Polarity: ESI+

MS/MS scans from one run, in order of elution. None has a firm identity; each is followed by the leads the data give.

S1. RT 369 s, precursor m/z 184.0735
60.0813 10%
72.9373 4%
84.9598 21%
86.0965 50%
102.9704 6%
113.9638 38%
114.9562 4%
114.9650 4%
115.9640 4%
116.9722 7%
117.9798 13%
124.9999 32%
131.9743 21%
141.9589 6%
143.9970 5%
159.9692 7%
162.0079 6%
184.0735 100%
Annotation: Precursor loses C3H9N to 124.9999, H3PO4 to 86.0965. Fragment formulas: 124.9999 C2H6O4P+, 86.0965 C5H12N+, 60.0813 C3H10N+. Ion formula C5H15NO4P+; adduct and structure open.

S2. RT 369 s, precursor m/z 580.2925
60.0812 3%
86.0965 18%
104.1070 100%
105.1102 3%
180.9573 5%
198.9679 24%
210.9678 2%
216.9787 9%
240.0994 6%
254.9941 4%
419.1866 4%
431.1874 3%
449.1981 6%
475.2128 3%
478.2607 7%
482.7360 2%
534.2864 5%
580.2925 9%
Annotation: Fragments with one fitting formula: 104.1070 C5H14NO+, 86.0965 C5H12N+. Commonly read as 104.1070 (choline), though other structures fit. Candidate ion formulas, none certain: C28H47NNaO8S+ 0.12. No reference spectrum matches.

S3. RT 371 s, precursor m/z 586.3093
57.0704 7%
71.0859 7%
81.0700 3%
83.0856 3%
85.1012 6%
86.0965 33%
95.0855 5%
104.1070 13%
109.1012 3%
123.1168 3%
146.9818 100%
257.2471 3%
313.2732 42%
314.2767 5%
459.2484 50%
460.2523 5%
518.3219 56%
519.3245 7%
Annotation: Fragments with one fitting formula: 104.1070 C5H14NO+, 86.0965 C5H12N+, 85.1012 C6H13+, 71.0859 C5H11+, 57.0704 C4H9+. Commonly read as 86.0965 (leucine or isoleucine immonium), though other structures fit. No formula scored well. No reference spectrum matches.

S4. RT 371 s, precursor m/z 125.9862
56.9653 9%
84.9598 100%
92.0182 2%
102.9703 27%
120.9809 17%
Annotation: Probably not a sample metabolite as such: calcium adduct ion, CaC3H4NO2+. (p = 0.65)

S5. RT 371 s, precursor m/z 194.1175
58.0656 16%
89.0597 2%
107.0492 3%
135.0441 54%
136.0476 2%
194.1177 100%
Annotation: Precursor loses C3H9N to 135.0441. Main product ions: 135.0441 C8H7O2+, 107.0492 C7H7O+, 58.0656 C3H8N+. [M]+ of C11H16NO2; best candidate, uncertain: (4-carboxyphenyl)methyl-trimethylazanium, C[N+](C)(C)Cc1ccc(C(=O)O)cc1. (p = 0.58).
Chance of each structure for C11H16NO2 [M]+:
  (4-carboxyphenyl)methyl-trimethylazanium, C[N+](C)(C)Cc1ccc(C(=O)O)cc1, p=0.58
  (3-carboxyphenyl)methyl-trimethylazanium, C[N+](C)(C)Cc1cccc(C(=O)O)c1, p=0.06
  none of these, p=0.36

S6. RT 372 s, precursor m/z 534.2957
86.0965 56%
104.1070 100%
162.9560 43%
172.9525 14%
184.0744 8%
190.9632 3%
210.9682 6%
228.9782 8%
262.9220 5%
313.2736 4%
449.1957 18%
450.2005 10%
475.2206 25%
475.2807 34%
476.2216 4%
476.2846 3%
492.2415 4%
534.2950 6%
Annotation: Fragments: 104.1070 C5H14NO+, 86.0965 C5H12N+. Tentatively the lipid LPC 16:0 (C24H50NO7P, [M+K]+). (p = 0.63)

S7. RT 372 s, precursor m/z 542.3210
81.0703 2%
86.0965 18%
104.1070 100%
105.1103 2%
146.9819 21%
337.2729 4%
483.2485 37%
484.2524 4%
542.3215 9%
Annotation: Precursor loses C3H9N to 483.2485. Assigned ions: 483.2485 C23H41NaO7P+, 146.9819 C2H5NaO4P+, 104.1070 C5H14NO+, 86.0965 C5H12N+. Ion C26H50NNaO7P+, likely [M+Na]+ of C26H50NO7P; structure open. (p = 0.97)

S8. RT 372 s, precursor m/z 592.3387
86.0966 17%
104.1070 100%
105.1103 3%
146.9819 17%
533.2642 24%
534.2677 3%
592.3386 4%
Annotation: Precursor loses C3H9N to 533.2642. Tentatively the lipid LPC 22:5 (C30H52NO7P, [M+Na]+). (p = 0.57)

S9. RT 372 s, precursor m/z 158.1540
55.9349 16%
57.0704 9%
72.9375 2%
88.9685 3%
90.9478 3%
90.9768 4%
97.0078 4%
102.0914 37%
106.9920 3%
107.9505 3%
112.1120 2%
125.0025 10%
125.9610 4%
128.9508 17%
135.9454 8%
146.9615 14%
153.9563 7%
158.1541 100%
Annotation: Precursor loses C4H8 to 102.0914. Fragment formulas: 112.1120 C7H14N+, 102.0914 C5H12NO+, 57.0704 C4H9+. Ion C9H20NO+, likely [M+H]+ of C9H19NO; structure open.

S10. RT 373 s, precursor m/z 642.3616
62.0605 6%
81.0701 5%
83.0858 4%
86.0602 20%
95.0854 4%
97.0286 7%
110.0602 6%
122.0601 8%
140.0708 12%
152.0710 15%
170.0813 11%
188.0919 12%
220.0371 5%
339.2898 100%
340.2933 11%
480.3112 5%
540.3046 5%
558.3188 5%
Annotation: Fragments with one fitting formula: 170.0813 C8H12NO3+, 152.0710 C8H10NO2+, 140.0708 C7H10NO2+, 122.0601 C7H8NO+, 86.0602 C4H8NO+. Candidate ion formulas, none certain: C36H52NO9+ 0.13. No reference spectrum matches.

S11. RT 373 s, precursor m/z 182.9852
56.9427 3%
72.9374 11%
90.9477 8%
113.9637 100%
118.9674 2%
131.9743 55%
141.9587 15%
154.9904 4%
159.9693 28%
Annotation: Reads as inorganic or metal-containing ion. (p = 0.80)

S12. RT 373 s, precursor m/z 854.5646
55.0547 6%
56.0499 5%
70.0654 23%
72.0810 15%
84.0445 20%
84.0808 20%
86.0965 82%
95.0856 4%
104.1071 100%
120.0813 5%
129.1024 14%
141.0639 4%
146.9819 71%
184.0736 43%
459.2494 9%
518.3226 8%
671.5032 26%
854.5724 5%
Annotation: Likely the lipid PC 40:7 (C48H82NO8P, [M+Na]+). Another ion of the same compound would help confirm this. (p = 0.84)

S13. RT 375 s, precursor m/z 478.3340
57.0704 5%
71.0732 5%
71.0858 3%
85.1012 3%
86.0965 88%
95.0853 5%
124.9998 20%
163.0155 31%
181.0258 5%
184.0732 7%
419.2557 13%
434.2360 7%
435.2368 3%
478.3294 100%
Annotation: Fragments with one fitting formula: 95.0853 C7H11+, 86.0965 C5H12N+, 57.0704 C4H9+. No formula scored well. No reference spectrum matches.

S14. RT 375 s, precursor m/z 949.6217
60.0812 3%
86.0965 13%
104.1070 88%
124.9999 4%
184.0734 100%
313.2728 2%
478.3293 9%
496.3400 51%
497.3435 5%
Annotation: Fragments with one fitting formula: 104.1070 C5H14NO+, 86.0965 C5H12N+. Commonly read as 104.1070 (choline), though other structures fit. No formula scored well. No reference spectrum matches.

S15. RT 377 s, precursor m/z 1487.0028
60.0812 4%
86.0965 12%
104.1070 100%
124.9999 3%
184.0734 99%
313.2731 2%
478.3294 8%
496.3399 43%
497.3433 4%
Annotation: Fragments with one fitting formula: 104.1070 C5H14NO+, 86.0965 C5H12N+. Commonly read as 104.1070 (choline), though other structures fit. No formula scored well. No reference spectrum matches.

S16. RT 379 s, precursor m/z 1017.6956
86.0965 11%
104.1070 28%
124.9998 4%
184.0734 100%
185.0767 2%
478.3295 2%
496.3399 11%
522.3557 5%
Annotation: Fragments with one fitting formula: 104.1070 C5H14NO+, 86.0965 C5H12N+. Commonly read as 104.1070 (choline), though other structures fit. No formula scored well. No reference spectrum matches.

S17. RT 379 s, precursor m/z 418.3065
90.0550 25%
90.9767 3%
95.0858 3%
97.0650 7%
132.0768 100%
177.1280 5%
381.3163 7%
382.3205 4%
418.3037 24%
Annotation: Candidate ion formulas, none certain: C24H40N3O3+ 0.78. If right, neutral C24H39N3O3, [M+H]+. Assuming C24H40N3O3+: assigned ions: 132.0768 C4H10N3O2+, 97.0650 C6H9O+, 90.0550 C3H8NO2+. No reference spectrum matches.

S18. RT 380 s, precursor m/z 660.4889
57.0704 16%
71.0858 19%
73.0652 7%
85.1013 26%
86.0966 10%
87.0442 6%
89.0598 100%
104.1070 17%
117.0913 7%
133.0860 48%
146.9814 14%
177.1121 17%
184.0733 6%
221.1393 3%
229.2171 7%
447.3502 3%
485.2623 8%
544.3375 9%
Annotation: Main product ions: 133.0860 C6H13O3+, 89.0598 C4H9O2+, 85.1013 C6H13+. [M+NH4]+ of C32H66O12; a weak lead is CCCCCCCCCCOCCOCCOCCOCCOCCOCCOCCOCCOCCOCCOCCO or something close to it. (p = 0.59).
Chance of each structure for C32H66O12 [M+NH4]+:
  CCCCCCCCCCOCCOCCOCCOCCOCCOCCOCCOCCOCCOCCOCCO, p=0.59
  none of these, p=0.41

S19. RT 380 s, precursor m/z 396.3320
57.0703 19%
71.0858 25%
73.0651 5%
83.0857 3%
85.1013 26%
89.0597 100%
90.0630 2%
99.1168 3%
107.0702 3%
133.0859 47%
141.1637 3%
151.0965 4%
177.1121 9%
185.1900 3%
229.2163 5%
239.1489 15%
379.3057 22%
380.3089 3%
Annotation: Precursor loses NH3 to 379.3057. Fragments: 379.3057 C20H43O6+, 133.0859 C6H13O3+, 89.0597 C4H9O2+, 85.1013 C6H13+, 71.0858 C5H11+, 57.0703 C4H9+. [M+NH4]+ of C20H42O6; a weak lead is 2-[2-[2-[2-(2-decoxyethoxy)ethoxy]ethoxy]ethoxy]ethanol, CCCCCCCCCCOCCOCCOCCOCCOCCO or something close to it. (p = 0.53).
Chance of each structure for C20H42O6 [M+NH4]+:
  2-[2-[2-[2-(2-decoxyethoxy)ethoxy]ethoxy]ethoxy]ethanol, CCCCCCCCCCOCCOCCOCCOCCOCCO, p=0.53
  CCCCC(C)CCCCOCCOCCOCCOCCOCCO, p=0.06
  CCCCCCC(C)CCOCCOCCOCCOCCOCCO, p=0.05
  CC(C)CCCCCCCOCCOCCOCCOCCOCCO, p=0.04
  CCCCCC(C)CCCOCCOCCOCCOCCOCCO, p=0.04
  none of these, p=0.28

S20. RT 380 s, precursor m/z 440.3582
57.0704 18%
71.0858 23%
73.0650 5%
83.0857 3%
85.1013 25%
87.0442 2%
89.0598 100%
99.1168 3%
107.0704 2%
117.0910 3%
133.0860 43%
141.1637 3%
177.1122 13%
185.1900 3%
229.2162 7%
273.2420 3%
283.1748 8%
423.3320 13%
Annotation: Precursor loses NH3 to 423.3320. [M+NH4]+ of C22H46O7; a weak lead is CCCCCCCCCCOCCOCCOCCOCCOCCOCCO or something close to it. (p = 0.64).
Chance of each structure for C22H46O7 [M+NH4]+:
  CCCCCCCCCCOCCOCCOCCOCCOCCOCCO, p=0.64
  CC(C)CCCCCCCOCCOCCOCCOCCOCCOCCO, p=0.06
  none of these, p=0.30

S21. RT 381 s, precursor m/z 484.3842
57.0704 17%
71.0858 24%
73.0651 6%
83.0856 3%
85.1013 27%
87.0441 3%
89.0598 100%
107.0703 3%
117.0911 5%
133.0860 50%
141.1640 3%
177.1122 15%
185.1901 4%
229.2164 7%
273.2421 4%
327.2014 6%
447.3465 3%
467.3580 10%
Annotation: Assigned ions: 133.0860 C6H13O3+, 89.0598 C4H9O2+, 85.1013 C6H13+, 71.0858 C5H11+. [M+NH4]+ of C24H50O8; a weak lead is CCCCCCCCCCOCCOCCOCCOCCOCCOCCOCCO or something close to it. (p = 0.68).
Chance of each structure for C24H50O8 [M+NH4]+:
  CCCCCCCCCCOCCOCCOCCOCCOCCOCCOCCO, p=0.68
  none of these, p=0.32

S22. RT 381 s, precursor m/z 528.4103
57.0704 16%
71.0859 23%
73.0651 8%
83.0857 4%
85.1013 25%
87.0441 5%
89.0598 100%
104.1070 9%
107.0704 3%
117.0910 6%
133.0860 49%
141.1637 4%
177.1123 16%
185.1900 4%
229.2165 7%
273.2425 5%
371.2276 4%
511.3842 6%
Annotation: Assigned ions: 133.0860 C6H13O3+, 89.0598 C4H9O2+, 85.1013 C6H13+. [M+NH4]+ of C26H54O9; probably CCCCCCCCCCOCCOCCOCCOCCOCCOCCOCCOCCO or a near isomer. Class: Organooxygen compounds. (p = 0.71).
Chance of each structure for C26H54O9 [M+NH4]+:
  CCCCCCCCCCOCCOCCOCCOCCOCCOCCOCCOCCO, p=0.71
  none of these, p=0.29

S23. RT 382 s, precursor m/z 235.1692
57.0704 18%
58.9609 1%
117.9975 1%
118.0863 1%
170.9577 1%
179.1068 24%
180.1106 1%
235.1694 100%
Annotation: Precursor loses C4H8 to 179.1068. Fragment formulas: 179.1068 C11H15O2+, 57.0704 C4H9+. [M+H]+ of C15H22O2; best candidate, uncertain: 3,5-Ditert-butyl-4-hydroxybenzaldehyde, CC(C)(C)c1cc(C=O)cc(C(C)(C)C)c1O. (p = 0.69).
Chance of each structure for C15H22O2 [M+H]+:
  3,5-Ditert-butyl-4-hydroxybenzaldehyde, CC(C)(C)c1cc(C=O)cc(C(C)(C)C)c1O, p=0.69
  3,5-Di-tert-butylsalicylaldehyde, CC(C)(C)c1cc(C=O)c(O)c(C(C)(C)C)c1, p=0.19
  3,5-Di-tert-butylbenzoic acid, CC(C)(C)c1cc(C(=O)O)cc(C(C)(C)C)c1, p=0.03
  none of these, p=0.09

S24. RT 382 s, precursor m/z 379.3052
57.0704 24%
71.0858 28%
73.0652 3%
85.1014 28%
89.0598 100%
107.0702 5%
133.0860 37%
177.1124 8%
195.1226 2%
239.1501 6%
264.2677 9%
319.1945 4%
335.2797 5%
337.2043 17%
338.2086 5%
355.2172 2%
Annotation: Assigned ions: 177.1124 C8H17O4+, 133.0860 C6H13O3+, 89.0598 C4H9O2+, 85.1014 C6H13+, 71.0858 C5H11+, 57.0704 C4H9+. [M+H]+ of C20H42O6; a weak lead is 2-[2-[2-[2-(2-decoxyethoxy)ethoxy]ethoxy]ethoxy]ethanol, CCCCCCCCCCOCCOCCOCCOCCOCCO or something close to it. (p = 0.61).
Chance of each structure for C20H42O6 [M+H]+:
  2-[2-[2-[2-(2-decoxyethoxy)ethoxy]ethoxy]ethoxy]ethanol, CCCCCCCCCCOCCOCCOCCOCCOCCO, p=0.61
  CCCCCCC(C)CCOCCOCCOCCOCCOCCO, p=0.03
  none of these, p=0.36

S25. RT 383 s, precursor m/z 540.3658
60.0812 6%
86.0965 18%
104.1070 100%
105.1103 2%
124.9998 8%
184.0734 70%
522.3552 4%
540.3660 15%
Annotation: Main product ions: 184.0734 C5H15NO4P+, 124.9998 C2H6O4P+, 104.1070 C5H14NO+, 86.0965 C5H12N+, 60.0812 C3H10N+. Ion C26H55NO8P+, likely [M+H]+ of C26H54NO8P; structure open. (p = 0.95)
